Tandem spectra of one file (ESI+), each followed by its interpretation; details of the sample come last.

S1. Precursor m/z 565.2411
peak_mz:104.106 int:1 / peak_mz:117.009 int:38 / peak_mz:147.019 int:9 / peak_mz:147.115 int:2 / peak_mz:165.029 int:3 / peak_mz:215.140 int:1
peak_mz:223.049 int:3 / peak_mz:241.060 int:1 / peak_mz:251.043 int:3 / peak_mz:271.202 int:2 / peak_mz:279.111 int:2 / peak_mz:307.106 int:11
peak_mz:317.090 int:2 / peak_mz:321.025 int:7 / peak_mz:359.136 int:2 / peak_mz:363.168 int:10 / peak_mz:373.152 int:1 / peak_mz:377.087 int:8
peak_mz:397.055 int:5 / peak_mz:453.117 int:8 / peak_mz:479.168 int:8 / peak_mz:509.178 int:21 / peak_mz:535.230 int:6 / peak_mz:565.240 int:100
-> Mass differences fit CH2O to 535.230, C4H8 to 509.178. Eluted at 2421 s.

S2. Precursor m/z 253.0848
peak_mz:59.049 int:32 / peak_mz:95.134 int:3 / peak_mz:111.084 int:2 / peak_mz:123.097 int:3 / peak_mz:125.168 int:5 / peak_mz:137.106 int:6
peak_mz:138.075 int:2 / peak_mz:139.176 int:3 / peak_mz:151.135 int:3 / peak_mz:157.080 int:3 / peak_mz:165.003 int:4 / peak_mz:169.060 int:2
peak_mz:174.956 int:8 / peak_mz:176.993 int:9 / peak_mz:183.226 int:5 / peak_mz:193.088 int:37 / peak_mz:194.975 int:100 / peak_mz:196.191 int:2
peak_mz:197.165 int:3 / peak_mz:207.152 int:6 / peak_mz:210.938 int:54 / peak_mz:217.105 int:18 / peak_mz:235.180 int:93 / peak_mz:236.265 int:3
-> Fragments with one fitting formula: 137.106 C8H13N2+, 59.049 C3H7O+. Eluted at 2662 s.

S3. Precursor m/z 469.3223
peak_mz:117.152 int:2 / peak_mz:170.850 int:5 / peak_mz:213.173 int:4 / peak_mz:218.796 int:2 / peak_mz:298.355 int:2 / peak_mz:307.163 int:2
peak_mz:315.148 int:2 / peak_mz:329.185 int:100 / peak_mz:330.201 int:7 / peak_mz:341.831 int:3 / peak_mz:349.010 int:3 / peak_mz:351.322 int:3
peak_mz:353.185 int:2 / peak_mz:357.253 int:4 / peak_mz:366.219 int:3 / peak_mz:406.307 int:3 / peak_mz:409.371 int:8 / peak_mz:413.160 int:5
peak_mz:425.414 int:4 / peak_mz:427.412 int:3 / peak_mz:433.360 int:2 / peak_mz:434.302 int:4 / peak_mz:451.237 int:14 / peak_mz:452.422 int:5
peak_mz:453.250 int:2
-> Tentative composition C32H41N2O+. Eluted at 2717 s.

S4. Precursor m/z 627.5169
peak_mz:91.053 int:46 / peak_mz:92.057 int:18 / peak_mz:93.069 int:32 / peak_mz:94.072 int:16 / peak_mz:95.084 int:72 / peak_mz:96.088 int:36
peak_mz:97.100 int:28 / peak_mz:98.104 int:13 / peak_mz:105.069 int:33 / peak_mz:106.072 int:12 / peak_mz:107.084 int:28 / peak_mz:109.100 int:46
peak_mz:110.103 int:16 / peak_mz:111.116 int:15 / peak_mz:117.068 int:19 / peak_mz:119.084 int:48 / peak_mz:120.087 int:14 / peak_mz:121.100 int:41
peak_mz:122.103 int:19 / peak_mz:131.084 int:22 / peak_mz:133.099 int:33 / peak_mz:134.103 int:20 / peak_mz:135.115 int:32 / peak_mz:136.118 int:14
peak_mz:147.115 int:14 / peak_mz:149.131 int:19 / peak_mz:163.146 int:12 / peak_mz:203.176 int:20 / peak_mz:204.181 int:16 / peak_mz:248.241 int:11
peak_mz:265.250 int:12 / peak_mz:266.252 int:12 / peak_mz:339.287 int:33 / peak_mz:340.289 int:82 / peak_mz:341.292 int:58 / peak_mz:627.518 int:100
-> Fragments with one fitting formula: 97.100 C7H13+. Eluted at 2743 s.

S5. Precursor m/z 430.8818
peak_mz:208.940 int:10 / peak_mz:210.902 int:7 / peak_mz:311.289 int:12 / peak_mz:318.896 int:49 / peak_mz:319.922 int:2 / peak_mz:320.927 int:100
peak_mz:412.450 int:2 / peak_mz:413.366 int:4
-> Reads as inorganic or metal-containing ion. Estimated probability 0.65. Eluted at 2753 s.

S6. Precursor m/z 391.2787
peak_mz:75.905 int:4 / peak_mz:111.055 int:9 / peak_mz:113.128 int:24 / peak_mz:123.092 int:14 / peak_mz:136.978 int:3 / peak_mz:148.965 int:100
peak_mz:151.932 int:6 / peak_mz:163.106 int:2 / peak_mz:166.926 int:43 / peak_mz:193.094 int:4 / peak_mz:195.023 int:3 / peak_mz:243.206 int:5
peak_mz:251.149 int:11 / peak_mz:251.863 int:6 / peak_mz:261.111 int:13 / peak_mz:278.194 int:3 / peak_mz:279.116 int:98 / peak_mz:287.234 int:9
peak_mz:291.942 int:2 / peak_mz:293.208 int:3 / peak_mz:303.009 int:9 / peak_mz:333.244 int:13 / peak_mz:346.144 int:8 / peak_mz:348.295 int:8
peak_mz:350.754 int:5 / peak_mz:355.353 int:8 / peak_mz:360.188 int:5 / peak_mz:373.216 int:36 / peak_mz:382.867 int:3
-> Fragments with one fitting formula: 123.092 C7H11N2+, 111.055 C5H7N2O+. Eluted at 2756 s.

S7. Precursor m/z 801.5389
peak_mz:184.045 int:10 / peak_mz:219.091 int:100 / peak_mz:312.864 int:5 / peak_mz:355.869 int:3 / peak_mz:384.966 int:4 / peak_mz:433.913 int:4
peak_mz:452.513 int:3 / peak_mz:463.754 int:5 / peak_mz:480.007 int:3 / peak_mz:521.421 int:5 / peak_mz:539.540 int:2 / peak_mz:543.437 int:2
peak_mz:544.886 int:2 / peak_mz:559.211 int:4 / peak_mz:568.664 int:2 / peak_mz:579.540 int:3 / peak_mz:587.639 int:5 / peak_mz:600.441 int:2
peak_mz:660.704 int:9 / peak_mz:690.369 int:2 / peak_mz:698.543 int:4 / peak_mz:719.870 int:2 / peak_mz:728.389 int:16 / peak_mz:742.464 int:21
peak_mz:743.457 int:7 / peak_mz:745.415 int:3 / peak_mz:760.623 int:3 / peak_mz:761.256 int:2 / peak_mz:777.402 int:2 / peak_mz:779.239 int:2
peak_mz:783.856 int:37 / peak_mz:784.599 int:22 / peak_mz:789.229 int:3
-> Tentative composition C42H78N2O10P+. Estimated probability 0.54. Eluted at 2829 s.
Peak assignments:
  m/z 184.045 C4H10NO7+
  m/z 219.091 C15H11N2+
  m/z 742.464 C39H69NO10P+ (loss of C3H9N)
  m/z 743.457 C38H68N2O10P+ (loss of C4H10)

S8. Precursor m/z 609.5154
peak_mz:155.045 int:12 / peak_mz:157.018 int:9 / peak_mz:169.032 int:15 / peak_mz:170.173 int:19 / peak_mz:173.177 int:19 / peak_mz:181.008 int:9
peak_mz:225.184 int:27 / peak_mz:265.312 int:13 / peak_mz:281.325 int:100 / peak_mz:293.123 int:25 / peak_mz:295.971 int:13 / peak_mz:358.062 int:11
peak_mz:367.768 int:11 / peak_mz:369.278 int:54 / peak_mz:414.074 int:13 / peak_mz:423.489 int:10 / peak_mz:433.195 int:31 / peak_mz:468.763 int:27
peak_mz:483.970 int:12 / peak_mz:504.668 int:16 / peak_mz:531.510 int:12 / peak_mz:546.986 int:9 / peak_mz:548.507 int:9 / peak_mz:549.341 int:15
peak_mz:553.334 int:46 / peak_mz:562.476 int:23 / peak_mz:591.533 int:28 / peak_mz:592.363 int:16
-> Fragments with one fitting formula: 173.177 C8H21N4+, 155.045 C6H7N2O3+. Eluted at 2831 s.

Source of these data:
Source: Homo sapiens
Mass spectrometer: LTQ Orbitrap Velos
Time: 24 h
Extract: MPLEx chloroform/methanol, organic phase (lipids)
Material: cultured lung cells, lipid extract
Method: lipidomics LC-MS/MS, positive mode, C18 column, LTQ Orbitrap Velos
Treatment: mock infection
Strain: Calu-3
Dataset: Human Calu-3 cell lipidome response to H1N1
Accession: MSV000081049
